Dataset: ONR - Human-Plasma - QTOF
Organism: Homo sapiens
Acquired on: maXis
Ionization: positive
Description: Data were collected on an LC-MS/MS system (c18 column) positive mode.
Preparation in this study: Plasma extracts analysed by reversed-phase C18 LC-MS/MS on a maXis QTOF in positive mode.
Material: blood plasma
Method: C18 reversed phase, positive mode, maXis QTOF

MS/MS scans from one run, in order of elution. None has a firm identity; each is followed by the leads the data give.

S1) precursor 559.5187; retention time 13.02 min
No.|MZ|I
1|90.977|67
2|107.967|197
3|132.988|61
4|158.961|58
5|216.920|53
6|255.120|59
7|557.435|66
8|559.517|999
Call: Likely inorganic or metal-containing ion. Confidence 0.80.

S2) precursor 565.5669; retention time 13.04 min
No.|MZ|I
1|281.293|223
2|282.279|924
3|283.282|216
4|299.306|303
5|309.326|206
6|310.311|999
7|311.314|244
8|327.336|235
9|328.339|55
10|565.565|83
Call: [M+H]+ of C36H72N2O2; probably N-[2-(hexadecanoylamino)ethyl]octadecanamide, CCCCCCCCCCCCCCCCCC(=O)NCCNC(=O)CCCCCCCCCCCCCCC or a near isomer. Confidence 0.73.
Peak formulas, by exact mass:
  565.565 = C36H73N2O2+ precursor
  327.336 = C20H43N2O+
  310.311 = C20H40NO+
  309.326 = C20H41N2+
  299.306 = C18H39N2O+
  282.279 = C18H36NO+
  281.293 = C18H37N2+
Possible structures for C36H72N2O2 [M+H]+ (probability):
  0.73 N-[2-(hexadecanoylamino)ethyl]octadecanamide, CCCCCCCCCCCCCCCCCC(=O)NCCNC(=O)CCCCCCCCCCCCCCC
  0.27 not listed

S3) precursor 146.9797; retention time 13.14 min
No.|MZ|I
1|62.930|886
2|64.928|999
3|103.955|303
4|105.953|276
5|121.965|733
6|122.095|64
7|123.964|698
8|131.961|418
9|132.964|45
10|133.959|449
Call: Likely inorganic or metal-containing ion. Confidence 0.80.

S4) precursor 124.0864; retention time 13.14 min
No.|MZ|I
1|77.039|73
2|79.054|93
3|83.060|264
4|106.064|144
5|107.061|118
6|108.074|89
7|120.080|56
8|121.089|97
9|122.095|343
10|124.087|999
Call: Composition C6H10N3+; not identified further.

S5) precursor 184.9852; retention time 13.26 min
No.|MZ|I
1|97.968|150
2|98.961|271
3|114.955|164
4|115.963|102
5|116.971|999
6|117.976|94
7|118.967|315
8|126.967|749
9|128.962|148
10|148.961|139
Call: Likely inorganic or metal-containing ion. Confidence 0.80.

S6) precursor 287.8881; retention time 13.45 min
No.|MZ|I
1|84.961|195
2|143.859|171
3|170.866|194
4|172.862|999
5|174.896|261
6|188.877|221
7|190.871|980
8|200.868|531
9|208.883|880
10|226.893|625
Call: Likely inorganic or metal-containing ion. Confidence 0.80.

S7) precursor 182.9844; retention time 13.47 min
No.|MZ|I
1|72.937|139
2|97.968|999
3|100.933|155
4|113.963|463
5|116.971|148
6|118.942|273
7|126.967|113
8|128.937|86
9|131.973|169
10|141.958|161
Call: Likely inorganic or metal-containing ion. Confidence 0.80.

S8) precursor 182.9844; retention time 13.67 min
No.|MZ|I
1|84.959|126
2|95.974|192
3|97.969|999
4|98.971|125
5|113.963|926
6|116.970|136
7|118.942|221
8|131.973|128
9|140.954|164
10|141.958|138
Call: Likely inorganic or metal-containing ion. Confidence 0.80.
